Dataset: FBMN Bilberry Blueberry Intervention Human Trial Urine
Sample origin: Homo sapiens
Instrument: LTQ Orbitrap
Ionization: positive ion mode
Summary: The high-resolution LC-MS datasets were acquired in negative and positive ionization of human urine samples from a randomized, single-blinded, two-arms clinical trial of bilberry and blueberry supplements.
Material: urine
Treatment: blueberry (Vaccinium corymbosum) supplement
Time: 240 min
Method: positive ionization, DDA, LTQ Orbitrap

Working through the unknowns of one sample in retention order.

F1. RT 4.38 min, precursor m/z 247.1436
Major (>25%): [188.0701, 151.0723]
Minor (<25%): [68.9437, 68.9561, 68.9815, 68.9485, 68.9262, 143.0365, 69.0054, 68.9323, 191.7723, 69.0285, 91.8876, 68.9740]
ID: Neutral losses: C3H9N to 188.0701. Tentative composition C14H19N2O2+. Much of the strong signal is not assigned to this ion.

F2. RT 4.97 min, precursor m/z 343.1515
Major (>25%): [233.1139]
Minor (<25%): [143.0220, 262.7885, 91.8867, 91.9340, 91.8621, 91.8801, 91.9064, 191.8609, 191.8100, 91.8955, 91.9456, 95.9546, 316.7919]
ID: Tentative composition C18H24NaO5+. Confidence 0.66.

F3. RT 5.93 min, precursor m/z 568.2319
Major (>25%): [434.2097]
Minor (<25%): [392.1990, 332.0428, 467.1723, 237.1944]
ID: Neutral losses: C6H8O6 to 392.1990. Ranked ion formulas (unconfirmed): C26H38N3O9S+, score 0.19. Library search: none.

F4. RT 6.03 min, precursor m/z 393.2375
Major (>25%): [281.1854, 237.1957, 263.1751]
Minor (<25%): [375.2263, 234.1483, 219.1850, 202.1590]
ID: Peaks explained: 375.2263 C21H31N2O4+, 281.1854 C15H25N2O3+, 263.1751 C15H23N2O2+, 237.1957 C14H25N2O+, 234.1483 C14H20NO2+, 219.1850 C14H23N2+. [M+H]+ of C21H32N2O5; best candidate, uncertain: CC(C)CNCC(O)C(Cc1ccccc1)NC(=O)OC1COC2OCCC12. Class: Benzene and substituted derivatives. Confidence 0.50.
Possible structures for C21H32N2O5 [M+H]+ (probability): CC(C)CNCC(O)C(Cc1ccccc1)NC(=O)OC1COC2OCCC12, p=0.50 | none of these, p=0.50

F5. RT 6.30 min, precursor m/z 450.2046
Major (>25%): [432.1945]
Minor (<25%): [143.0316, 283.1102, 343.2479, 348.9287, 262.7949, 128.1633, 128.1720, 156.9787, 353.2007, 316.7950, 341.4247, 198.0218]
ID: Neutral losses: H2O to 432.1945. Ranked ion formulas (unconfirmed): C22H32N3O5S+, score 0.12. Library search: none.
